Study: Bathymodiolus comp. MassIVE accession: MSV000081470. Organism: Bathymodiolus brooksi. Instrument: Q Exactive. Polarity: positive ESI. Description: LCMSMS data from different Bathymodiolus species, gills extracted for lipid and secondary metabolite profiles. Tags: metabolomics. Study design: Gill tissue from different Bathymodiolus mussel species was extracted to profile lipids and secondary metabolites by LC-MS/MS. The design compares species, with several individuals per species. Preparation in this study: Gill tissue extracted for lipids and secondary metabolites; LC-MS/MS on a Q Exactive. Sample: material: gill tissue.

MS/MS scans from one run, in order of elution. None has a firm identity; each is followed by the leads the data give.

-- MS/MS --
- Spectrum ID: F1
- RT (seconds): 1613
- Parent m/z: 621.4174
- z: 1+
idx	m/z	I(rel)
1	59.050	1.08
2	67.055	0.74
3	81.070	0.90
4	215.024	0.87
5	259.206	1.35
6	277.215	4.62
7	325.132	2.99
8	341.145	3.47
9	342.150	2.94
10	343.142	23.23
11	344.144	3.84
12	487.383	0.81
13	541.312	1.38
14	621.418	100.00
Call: The ion is C30H62NaO11+. This ion alone may not settle the call.

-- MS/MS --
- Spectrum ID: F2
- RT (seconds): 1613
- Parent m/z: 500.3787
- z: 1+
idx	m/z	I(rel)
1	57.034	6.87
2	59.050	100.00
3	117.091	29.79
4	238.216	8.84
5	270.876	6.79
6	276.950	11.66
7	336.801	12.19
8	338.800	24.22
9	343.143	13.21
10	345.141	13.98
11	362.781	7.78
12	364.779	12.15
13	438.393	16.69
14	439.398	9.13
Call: [M+NH4]+ of C24H50O9, probably PPG (8), CC(O)COC(C)COC(C)COC(C)COC(C)COC(C)COC(C)COC(C)CO.
Peaks:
- m/z 57.034 C3H5O+
- m/z 59.050 C3H7O+
- m/z 117.091 C6H13O2+
- m/z 238.216 C15H28NO+
Chance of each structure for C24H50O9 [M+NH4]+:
- PPG (8), CC(O)COC(C)COC(C)COC(C)COC(C)COC(C)COC(C)COC(C)CO: 0.84
- something else: 0.16

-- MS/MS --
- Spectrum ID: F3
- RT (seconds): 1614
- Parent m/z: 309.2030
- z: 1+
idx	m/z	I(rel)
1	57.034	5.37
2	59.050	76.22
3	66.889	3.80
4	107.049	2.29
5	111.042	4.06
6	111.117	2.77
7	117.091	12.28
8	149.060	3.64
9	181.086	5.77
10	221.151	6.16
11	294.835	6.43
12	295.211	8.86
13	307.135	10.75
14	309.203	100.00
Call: [M+Na]+ of C16H30O4; best candidate, uncertain: 2,2,4-Trimethyl-1,3-pentadienol diisobutyrate, CC(C)C(=O)OCC(C)(C)C(OC(=O)C(C)C)C(C)C.
Peaks:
- m/z 57.034 C3H5O+
- m/z 59.050 C3H7O+
- m/z 111.042 C4H8NaO2+
- m/z 117.091 C6H13O2+
- m/z 221.151 C12H22NaO2+ loss of C4H8O2
- m/z 309.203 precursor
Chance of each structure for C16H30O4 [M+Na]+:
- 2,2,4-Trimethyl-1,3-pentadienol diisobutyrate, CC(C)C(=O)OCC(C)(C)C(OC(=O)C(C)C)C(C)C: 0.52
- something else: 0.48
